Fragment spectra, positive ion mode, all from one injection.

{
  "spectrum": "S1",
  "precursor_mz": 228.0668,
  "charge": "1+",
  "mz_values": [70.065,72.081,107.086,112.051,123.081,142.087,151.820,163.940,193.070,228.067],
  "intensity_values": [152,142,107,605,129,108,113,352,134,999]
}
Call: Ion formula probably C8H15NNaO3S+. Another ion of the same compound would help confirm this. tR 1.0 min.

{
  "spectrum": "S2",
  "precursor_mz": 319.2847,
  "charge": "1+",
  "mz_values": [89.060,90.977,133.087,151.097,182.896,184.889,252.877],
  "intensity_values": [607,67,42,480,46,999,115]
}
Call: Composition C18H39O4+; not identified further. Some main peaks are unassigned, so the spectrum may be mixed. tR 7.0 min.

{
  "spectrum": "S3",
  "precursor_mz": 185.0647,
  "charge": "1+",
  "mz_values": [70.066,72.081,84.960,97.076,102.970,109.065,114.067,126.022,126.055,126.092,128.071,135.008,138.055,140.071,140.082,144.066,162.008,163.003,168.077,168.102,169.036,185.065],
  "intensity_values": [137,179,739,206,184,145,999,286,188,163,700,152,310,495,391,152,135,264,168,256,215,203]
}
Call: Fragments with one fitting formula: 114.067 C4H8N3O+, 109.065 C7H9O+. tR 0.7 min.

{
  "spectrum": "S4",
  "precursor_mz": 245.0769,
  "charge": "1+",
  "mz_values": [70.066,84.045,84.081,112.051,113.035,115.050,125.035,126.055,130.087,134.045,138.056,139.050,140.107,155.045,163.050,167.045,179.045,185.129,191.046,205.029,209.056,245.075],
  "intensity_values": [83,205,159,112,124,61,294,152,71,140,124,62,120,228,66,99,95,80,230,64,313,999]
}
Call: Neutral losses: 2 H2O to 209.056, 3 H2O to 191.046, C5H8O4 to 113.035. Candidate ion formulas, none certain: C9H13N2O6+ (83% of fragment height). If right, neutral C9H12N2O6, [M+H]+. Assuming C9H13N2O6+: fragments: 209.056 C9H9N2O4+, 191.046 C9H7N2O3+, 179.045 C8H7N2O3+, 167.045 C7H7N2O3+, 163.050 C8H7N2O2+, 155.045 C6H7N2O3+, 139.050 C6H7N2O2+, 138.056 C7H8NO2+, 134.045 C4H8NO4+, 130.087 C6H12NO2+, 126.055 C6H8NO2+, 125.035 C5H5N2O2+, 115.050 C4H7N2O2+, 113.035 C4H5N2O2+, 84.081 C5H10N+, 84.045 C4H6NO+, 70.066 C4H8N+. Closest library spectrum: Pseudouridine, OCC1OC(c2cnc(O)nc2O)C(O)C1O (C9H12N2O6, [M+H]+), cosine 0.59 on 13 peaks; too weak to name it. tR 0.9 min.

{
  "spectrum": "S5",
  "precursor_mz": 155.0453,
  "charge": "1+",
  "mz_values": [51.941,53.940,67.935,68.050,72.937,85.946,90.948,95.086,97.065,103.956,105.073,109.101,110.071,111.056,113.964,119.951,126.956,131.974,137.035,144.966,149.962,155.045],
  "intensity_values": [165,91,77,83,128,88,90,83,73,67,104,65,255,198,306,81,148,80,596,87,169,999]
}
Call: C6H7N2O3+; most likely C6H6N2O3 as [M+H]+. No structure assigned. tR 1.5 min.

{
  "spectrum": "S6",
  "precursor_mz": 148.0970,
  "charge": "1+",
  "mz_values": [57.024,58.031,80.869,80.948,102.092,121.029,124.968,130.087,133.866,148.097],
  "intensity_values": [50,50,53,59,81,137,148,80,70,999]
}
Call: Composition C6H14NO3+; not identified further. tR 5.0 min.

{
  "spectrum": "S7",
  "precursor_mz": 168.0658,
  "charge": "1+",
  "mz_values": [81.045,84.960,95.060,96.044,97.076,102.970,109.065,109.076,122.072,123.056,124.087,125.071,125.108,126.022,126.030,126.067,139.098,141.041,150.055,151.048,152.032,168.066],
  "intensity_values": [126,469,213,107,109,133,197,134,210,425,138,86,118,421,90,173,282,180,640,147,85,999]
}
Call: C8H10NO3+; most likely C8H9NO3 as [M+H]+. No structure assigned. tR 0.7 min.

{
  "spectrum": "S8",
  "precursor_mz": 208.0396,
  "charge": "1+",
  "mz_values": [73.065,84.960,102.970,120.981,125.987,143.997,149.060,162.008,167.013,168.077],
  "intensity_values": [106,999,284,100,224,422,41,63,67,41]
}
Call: Probably not a sample metabolite as such: calcium adduct ion, CaC7H10N3O2+. tR 3.6 min.

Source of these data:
Species: Rattus norvegicus
MS platform: Q Exactive
Sex: female
Title: Nicotine Feeding Response Metabolomics
Tags: nicotine, untargetted metabolomics
